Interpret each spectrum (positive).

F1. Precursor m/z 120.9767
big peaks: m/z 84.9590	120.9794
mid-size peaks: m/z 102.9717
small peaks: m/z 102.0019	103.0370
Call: Reads as inorganic or metal-containing ion. This scan alone may not settle the call. RT 0.9 min.

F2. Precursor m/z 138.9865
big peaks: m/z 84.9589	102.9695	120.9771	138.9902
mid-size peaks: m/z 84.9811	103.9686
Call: Reads as inorganic or metal-containing ion. This scan alone may not settle the call. RT 0.9 min.

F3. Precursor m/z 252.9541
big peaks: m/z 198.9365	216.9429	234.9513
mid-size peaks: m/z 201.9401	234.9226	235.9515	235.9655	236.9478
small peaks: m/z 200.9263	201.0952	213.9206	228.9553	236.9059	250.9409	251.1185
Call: Reads as inorganic or metal-containing ion. This scan alone may not settle the call. RT 0.9 min.

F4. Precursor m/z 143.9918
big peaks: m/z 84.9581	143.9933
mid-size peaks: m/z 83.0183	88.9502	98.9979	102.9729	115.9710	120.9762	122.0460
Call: Reads as inorganic or metal-containing ion. RT 1.0 min.

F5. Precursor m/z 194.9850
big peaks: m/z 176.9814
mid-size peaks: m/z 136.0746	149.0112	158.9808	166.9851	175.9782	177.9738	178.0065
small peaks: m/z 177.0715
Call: Reads as inorganic or metal-containing ion. This scan alone may not settle the call. RT 1.1 min.

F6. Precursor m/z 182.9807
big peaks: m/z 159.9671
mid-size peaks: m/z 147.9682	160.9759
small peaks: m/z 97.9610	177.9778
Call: Reads as metal adduct ion. RT 1.1 min.

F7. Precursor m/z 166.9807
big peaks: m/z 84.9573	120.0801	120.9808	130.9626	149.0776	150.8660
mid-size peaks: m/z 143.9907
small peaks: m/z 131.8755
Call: Reads as inorganic or metal-containing ion. This scan alone may not settle the call. RT 1.2 min.

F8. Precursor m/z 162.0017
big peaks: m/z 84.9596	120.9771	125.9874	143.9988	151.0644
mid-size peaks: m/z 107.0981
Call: Reads as inorganic or metal-containing ion. RT 1.2 min.

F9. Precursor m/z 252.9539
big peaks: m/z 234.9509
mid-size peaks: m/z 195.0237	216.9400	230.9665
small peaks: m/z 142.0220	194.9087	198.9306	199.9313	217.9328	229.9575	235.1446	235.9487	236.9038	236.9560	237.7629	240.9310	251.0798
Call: Reads as inorganic or metal-containing ion. RT 1.2 min.

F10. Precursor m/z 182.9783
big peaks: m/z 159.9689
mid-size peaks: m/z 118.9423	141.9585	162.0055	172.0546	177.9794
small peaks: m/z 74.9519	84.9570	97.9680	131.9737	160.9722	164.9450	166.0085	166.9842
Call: Reads as inorganic or metal-containing ion. This scan alone may not settle the call. RT 1.3 min.

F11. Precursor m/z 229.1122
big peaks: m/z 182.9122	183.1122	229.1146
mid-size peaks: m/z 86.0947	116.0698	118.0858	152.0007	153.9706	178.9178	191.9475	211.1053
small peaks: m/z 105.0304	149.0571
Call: By mass alone: 86.0947 C5H12N+. Commonly read as 86.0947 (leucine or isoleucine immonium), though other structures fit. RT 1.3 min.

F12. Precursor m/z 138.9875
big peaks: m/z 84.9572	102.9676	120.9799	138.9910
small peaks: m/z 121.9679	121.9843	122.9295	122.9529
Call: Reads as inorganic or metal-containing ion. This scan alone may not settle the call. RT 1.4 min.

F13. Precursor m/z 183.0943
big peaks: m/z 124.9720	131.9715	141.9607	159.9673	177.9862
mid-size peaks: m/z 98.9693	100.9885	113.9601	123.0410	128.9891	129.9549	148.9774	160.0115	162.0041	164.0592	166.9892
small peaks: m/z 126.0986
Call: Reads as inorganic or metal-containing ion. This scan alone may not settle the call. RT 1.4 min.

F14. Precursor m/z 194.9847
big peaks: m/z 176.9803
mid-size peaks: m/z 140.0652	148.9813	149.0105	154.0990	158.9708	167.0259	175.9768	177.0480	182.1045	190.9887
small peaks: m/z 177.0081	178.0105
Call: Reads as inorganic or metal-containing ion. This scan alone may not settle the call. RT 1.6 min.

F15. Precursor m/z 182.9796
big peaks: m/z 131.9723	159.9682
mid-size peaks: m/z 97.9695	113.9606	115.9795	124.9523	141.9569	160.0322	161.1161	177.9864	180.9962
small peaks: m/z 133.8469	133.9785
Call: Reads as inorganic or metal-containing ion. RT 1.7 min.

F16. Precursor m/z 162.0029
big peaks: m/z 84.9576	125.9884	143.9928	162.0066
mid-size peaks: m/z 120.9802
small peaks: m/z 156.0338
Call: Reads as inorganic or metal-containing ion. RT 1.8 min.

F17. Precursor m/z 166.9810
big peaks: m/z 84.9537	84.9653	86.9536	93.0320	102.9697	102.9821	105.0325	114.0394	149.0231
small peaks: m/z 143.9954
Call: Reads as inorganic or metal-containing ion. This scan alone may not settle the call. RT 1.8 min.

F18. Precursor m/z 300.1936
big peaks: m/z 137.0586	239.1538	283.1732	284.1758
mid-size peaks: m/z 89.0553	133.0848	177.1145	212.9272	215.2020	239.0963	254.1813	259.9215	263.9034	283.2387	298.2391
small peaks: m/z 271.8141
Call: Tentative composition C19H26NO2+. This scan alone may not settle the call. Some main peaks are unassigned, so the spectrum may be mixed. RT 2.1 min.

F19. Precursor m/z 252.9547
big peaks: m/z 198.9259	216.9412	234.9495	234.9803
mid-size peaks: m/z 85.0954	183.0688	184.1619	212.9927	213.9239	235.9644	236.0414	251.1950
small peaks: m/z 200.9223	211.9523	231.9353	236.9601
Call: Reads as inorganic or metal-containing ion. This scan alone may not settle the call. RT 2.1 min.

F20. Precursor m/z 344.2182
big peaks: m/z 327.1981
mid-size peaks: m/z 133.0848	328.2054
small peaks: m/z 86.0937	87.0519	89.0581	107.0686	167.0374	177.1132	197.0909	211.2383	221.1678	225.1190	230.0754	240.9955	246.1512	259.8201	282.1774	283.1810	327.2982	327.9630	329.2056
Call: By mass alone: 89.0581 C4H9O2+. Tentative formulas, best first: C21H30NO3+ (55% of fragment height). RT 2.3 min.

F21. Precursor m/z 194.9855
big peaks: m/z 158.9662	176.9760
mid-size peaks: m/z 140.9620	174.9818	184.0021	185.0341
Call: Reads as inorganic or metal-containing ion. This scan alone may not settle the call. RT 2.4 min.

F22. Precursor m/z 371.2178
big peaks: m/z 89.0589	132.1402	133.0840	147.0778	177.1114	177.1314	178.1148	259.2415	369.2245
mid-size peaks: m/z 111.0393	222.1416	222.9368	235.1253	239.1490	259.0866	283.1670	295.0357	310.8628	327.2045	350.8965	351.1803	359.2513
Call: By mass alone: 132.1402 C7H18NO+, 89.0589 C4H9O2+. Commonly read as 89.0589 (polyethylene glycol unit), though other structures fit. RT 2.4 min.

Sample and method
Organism: Homo sapiens
MS platform: maXis
Clinical group: healthy
Material: facial skin swab
Extract: ethanol-water 1:1
Method: C18 reverse phase, ESI positive, maXis
Project: Shiseido skin samples
